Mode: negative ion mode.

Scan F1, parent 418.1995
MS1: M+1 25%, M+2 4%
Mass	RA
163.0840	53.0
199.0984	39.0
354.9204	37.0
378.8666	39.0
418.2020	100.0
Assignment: Ion formula probably C22H24N7O2-. A better scan would help confirm this. RT 5.3 min.

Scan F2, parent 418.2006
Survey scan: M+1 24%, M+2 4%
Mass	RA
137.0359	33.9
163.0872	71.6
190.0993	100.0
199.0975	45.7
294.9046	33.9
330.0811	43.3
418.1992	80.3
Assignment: C22H24N7O2-; most likely C22H25N7O2 as [M-H]-. No structure assigned. A better scan would help confirm this. RT 5.3 min.
Candidates for C22H25N7O2 [M-H]-, with the chance of each: Cc1n[nH]c(C)c1Cc1c(C(=O)N2CCC(c3ccnc4ccnn34)CC2)noc1C (0.13) | Cn1cc(-c2[nH]c3cc(NC(=O)C(N)C4CCCCC4)cc4c3c2C=NNC4=O)cn1 (0.06) | none of these (0.81)

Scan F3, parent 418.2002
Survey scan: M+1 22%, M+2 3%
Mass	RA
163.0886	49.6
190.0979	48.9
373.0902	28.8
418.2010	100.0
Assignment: Ion formula probably C22H24N7O2-. RT 5.3 min.
Candidates for C22H25N7O2 [M-H]-, with the chance of each: Cn1cc(-c2[nH]c3cc(NC(=O)C(N)C4CCCCC4)cc4c3c2C=NNC4=O)cn1 (0.27) | none of these (0.73)

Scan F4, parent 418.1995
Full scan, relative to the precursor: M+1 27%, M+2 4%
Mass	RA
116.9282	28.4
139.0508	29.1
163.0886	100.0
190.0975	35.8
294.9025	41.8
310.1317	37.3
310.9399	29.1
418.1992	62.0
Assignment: Ion formula probably C22H24N7O2-. A better scan would help confirm this. RT 5.3 min.

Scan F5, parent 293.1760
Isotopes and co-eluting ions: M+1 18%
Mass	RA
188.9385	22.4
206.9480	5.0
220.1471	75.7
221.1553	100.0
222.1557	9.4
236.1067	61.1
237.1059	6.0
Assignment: [M-H]- of C17H26O4; a weak lead is CC(C)(C)C1=CC(O)(CCC(=O)O)C=C(C(C)(C)C)C1=O or something close to it. RT 5.4 min.
Candidates for C17H26O4 [M-H]-, with the chance of each: CC(C)(C)C1=CC(O)(CCC(=O)O)C=C(C(C)(C)C)C1=O (0.43) | 2-(3,5-ditert-butyl-4-hydroxyphenoxy)propanoic acid, CC(Oc1cc(C(C)(C)C)c(O)c(C(C)(C)C)c1)C(=O)O (0.10) | none of these (0.47)

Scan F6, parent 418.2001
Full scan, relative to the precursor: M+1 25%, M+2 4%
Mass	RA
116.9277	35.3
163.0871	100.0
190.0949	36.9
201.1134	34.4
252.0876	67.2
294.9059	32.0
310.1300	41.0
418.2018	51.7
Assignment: Ion formula probably C22H24N7O2-. A better scan would help confirm this. RT 5.4 min.

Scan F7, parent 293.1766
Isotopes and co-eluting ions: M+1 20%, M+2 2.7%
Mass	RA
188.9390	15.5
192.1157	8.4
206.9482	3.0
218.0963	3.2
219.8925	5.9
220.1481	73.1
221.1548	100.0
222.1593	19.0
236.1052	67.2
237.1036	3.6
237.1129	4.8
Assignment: [M-H]- of C17H26O4; a weak lead is CC(C)(C)C1=CC(O)(CCC(=O)O)C=C(C(C)(C)C)C1=O or something close to it. RT 5.4 min.
Candidates for C17H26O4 [M-H]-, with the chance of each: CC(C)(C)C1=CC(O)(CCC(=O)O)C=C(C(C)(C)C)C1=O (0.43) | 2-(3,5-ditert-butyl-4-hydroxyphenoxy)propanoic acid, CC(Oc1cc(C(C)(C)C)c(O)c(C(C)(C)C)c1)C(=O)O (0.10) | none of these (0.47)

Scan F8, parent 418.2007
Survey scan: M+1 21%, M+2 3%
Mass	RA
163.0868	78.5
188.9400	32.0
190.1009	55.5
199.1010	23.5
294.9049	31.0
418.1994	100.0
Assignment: Ion formula probably C22H24N7O2-. RT 5.4 min.
Candidates for C22H25N7O2 [M-H]-, with the chance of each: Cn1cc(-c2[nH]c3cc(NC(=O)C(N)C4CCCCC4)cc4c3c2C=NNC4=O)cn1 (0.27) | none of these (0.73)

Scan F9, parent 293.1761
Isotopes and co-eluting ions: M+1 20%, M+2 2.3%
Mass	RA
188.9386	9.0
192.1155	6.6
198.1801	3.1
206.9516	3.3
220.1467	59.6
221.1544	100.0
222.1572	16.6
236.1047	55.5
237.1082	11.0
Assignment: [M-H]- of C17H26O4; a weak lead is CC(C)(C)C1=CC(O)(CCC(=O)O)C=C(C(C)(C)C)C1=O or something close to it. RT 5.4 min.
Candidates for C17H26O4 [M-H]-, with the chance of each: CC(C)(C)C1=CC(O)(CCC(=O)O)C=C(C(C)(C)C)C1=O (0.44) | 2-(3,5-ditert-butyl-4-hydroxyphenoxy)propanoic acid, CC(Oc1cc(C(C)(C)C)c(O)c(C(C)(C)C)c1)C(=O)O (0.10) | none of these (0.46)

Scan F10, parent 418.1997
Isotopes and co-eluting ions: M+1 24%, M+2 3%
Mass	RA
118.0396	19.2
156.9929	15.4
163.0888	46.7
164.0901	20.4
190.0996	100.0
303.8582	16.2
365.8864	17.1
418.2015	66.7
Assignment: Ion formula probably C22H24N7O2-. A better scan would help confirm this. RT 5.4 min.
Candidates for C22H25N7O2 [M-H]-, with the chance of each: Cn1cc(-c2[nH]c3cc(NC(=O)C(N)C4CCCCC4)cc4c3c2C=NNC4=O)cn1 (0.24) | Cc1n[nH]c(C)c1Cc1c(C(=O)N2CCC(c3ccnc4ccnn34)CC2)noc1C (0.03) | none of these (0.73)

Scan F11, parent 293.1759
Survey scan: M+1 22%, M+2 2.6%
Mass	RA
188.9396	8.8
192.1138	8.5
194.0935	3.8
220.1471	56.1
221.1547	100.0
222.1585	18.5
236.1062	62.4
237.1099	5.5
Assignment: [M-H]- of C17H26O4; a weak lead is CC(C)(C)C1=CC(O)(CCC(=O)O)C=C(C(C)(C)C)C1=O or something close to it. RT 5.4 min.
Candidates for C17H26O4 [M-H]-, with the chance of each: CC(C)(C)C1=CC(O)(CCC(=O)O)C=C(C(C)(C)C)C1=O (0.44) | 2-(3,5-ditert-butyl-4-hydroxyphenoxy)propanoic acid, CC(Oc1cc(C(C)(C)C)c(O)c(C(C)(C)C)c1)C(=O)O (0.10) | none of these (0.46)

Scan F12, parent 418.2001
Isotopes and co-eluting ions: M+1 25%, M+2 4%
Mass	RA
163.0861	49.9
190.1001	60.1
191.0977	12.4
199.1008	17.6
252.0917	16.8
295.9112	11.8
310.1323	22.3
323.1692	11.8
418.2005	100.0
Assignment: C22H24N7O2-; most likely C22H25N7O2 as [M-H]-. No structure assigned. RT 5.4 min.

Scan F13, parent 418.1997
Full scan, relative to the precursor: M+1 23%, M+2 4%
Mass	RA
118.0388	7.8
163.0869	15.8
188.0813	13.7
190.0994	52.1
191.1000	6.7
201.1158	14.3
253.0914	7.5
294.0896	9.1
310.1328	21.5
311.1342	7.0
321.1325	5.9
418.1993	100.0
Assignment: Ion formula probably C22H24N7O2-. A better scan would help confirm this. RT 5.4 min.
Candidates for C22H25N7O2 [M-H]-, with the chance of each: Cn1cc(-c2[nH]c3cc(NC(=O)C(N)C4CCCCC4)cc4c3c2C=NNC4=O)cn1 (0.24) | Cc1n[nH]c(C)c1Cc1c(C(=O)N2CCC(c3ccnc4ccnn34)CC2)noc1C (0.03) | none of these (0.73)

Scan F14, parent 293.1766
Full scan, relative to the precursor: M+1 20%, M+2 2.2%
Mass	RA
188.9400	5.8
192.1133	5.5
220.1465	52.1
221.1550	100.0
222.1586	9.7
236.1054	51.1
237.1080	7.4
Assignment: [M-H]- of C17H26O4; a weak lead is CC(C)(C)C1=CC(O)(CCC(=O)O)C=C(C(C)(C)C)C1=O or something close to it. RT 5.4 min.
Candidates for C17H26O4 [M-H]-, with the chance of each: CC(C)(C)C1=CC(O)(CCC(=O)O)C=C(C(C)(C)C)C1=O (0.44) | 2-(3,5-ditert-butyl-4-hydroxyphenoxy)propanoic acid, CC(Oc1cc(C(C)(C)C)c(O)c(C(C)(C)C)c1)C(=O)O (0.10) | none of these (0.46)

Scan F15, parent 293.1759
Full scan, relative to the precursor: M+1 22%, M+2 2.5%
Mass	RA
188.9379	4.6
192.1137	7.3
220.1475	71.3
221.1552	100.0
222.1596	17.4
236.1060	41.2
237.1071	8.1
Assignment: [M-H]- of C17H26O4; a weak lead is CC(C)(C)C1=CC(O)(CCC(=O)O)C=C(C(C)(C)C)C1=O or something close to it. RT 5.5 min.
Candidates for C17H26O4 [M-H]-, with the chance of each: CC(C)(C)C1=CC(O)(CCC(=O)O)C=C(C(C)(C)C)C1=O (0.44) | 2-(3,5-ditert-butyl-4-hydroxyphenoxy)propanoic acid, CC(Oc1cc(C(C)(C)C)c(O)c(C(C)(C)C)c1)C(=O)O (0.10) | none of these (0.46)

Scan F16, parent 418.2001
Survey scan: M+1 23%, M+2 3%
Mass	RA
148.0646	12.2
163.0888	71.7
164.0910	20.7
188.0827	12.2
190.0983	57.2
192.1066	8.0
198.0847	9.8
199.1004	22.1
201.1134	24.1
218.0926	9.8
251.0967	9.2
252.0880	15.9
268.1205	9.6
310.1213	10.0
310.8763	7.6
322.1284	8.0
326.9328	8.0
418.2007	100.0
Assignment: Main product ions: 268.1205 C14H14N5O-, 190.0983 C10H12N3O-, 188.0827 C10H10N3O-. C22H24N7O2-; most likely C22H25N7O2 as [M-H]-. No structure assigned. RT 5.5 min.

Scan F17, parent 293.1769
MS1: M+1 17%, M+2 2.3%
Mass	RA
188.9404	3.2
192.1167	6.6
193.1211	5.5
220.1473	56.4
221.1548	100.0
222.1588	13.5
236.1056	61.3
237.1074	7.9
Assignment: [M-H]- of C17H26O4; a weak lead is CC(C)(C)C1=CC(O)(CCC(=O)O)C=C(C(C)(C)C)C1=O or something close to it. RT 5.5 min.
Candidates for C17H26O4 [M-H]-, with the chance of each: CC(C)(C)C1=CC(O)(CCC(=O)O)C=C(C(C)(C)C)C1=O (0.44) | 2-(3,5-ditert-butyl-4-hydroxyphenoxy)propanoic acid, CC(Oc1cc(C(C)(C)C)c(O)c(C(C)(C)C)c1)C(=O)O (0.10) | none of these (0.46)

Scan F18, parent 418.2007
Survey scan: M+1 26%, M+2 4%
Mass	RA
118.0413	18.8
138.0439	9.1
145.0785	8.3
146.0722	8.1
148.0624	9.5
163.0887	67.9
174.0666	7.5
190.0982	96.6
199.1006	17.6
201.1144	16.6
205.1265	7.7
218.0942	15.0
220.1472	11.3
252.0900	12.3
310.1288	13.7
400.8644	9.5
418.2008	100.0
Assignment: C22H24N7O2-; most likely C22H25N7O2 as [M-H]-. No structure assigned. RT 5.5 min.

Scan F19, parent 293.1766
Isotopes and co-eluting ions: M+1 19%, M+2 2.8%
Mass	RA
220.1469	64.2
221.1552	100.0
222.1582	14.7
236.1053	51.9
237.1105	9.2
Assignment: [M-H]- of C17H26O4; a weak lead is CC(C)(C)C1=CC(O)(CCC(=O)O)C=C(C(C)(C)C)C1=O or something close to it. RT 5.5 min.
Candidates for C17H26O4 [M-H]-, with the chance of each: CC(C)(C)C1=CC(O)(CCC(=O)O)C=C(C(C)(C)C)C1=O (0.44) | 2-(3,5-ditert-butyl-4-hydroxyphenoxy)propanoic acid, CC(Oc1cc(C(C)(C)C)c(O)c(C(C)(C)C)c1)C(=O)O (0.10) | none of these (0.46)

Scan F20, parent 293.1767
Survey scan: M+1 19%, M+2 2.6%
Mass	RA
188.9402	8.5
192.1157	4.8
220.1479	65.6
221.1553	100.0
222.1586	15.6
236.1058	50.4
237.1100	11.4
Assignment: [M-H]- of C17H26O4; a weak lead is CC(C)(C)C1=CC(O)(CCC(=O)O)C=C(C(C)(C)C)C1=O or something close to it. RT 5.5 min.
Candidates for C17H26O4 [M-H]-, with the chance of each: CC(C)(C)C1=CC(O)(CCC(=O)O)C=C(C(C)(C)C)C1=O (0.44) | 2-(3,5-ditert-butyl-4-hydroxyphenoxy)propanoic acid, CC(Oc1cc(C(C)(C)C)c(O)c(C(C)(C)C)c1)C(=O)O (0.10) | none of these (0.46)

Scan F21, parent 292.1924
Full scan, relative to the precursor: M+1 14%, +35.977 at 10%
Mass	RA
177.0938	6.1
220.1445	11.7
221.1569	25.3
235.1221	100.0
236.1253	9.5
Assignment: Candidate ion formulas, none certain: C17H26NO3-, score 0.73. The first would be C17H27NO3 as [M-H]-. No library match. RT 6.2 min.

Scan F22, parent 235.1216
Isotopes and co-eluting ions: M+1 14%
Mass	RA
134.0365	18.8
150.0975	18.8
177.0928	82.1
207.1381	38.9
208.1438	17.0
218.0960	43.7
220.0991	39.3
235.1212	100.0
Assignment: Precursor loses NH3 to 218.0960. Candidate ion formulas, none certain: C10H20ClN2O2-, score 0.12. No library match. RT 6.3 min.

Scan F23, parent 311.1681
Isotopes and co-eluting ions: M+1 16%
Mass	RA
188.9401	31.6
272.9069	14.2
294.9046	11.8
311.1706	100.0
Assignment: Composition C17H27O3S-; not identified further. A better scan would help confirm this. RT 6.9 min.

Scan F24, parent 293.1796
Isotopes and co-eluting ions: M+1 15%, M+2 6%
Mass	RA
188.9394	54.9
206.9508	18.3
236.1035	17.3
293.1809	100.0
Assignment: Ion formula probably C14H29O4S-. RT 7.2 min.

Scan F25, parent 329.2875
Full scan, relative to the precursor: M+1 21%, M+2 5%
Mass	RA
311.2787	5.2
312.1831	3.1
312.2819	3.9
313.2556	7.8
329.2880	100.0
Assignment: Ion formula probably C20H39O3-. What was isolated is the M+2 isotope of that ion. RT 8.2 min.

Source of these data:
Mass spectrometer: Bruker timsTOF
Run type: blank
Project: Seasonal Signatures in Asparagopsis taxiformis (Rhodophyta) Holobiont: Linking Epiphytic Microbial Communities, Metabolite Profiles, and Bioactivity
